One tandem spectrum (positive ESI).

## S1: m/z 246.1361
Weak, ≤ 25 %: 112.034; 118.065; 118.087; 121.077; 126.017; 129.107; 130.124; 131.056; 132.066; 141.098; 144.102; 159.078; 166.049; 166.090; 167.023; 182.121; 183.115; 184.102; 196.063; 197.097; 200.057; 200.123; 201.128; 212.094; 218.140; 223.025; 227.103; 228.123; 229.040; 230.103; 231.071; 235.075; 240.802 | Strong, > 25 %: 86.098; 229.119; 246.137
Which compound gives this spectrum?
Best ion formula, uncertain: C11H20NO5+. This scan alone may not settle the call. Observed at 0.7 min.

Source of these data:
Species: Mus musculus
MS platform: maXis
Study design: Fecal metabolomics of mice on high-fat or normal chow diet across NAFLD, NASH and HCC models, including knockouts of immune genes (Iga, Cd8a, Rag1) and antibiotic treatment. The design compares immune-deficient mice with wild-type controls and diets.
Run details: extract: ethanol-water (9:1); method: reverse phase C18, ESI positive, maXis Impact HD; time: 6 months; health: FVB NASH driven HCC, CD8ko; antibiotics: none; material: feces; genotype: Cd8a knockout; strain: B6; treatment: high-fat diet
Title: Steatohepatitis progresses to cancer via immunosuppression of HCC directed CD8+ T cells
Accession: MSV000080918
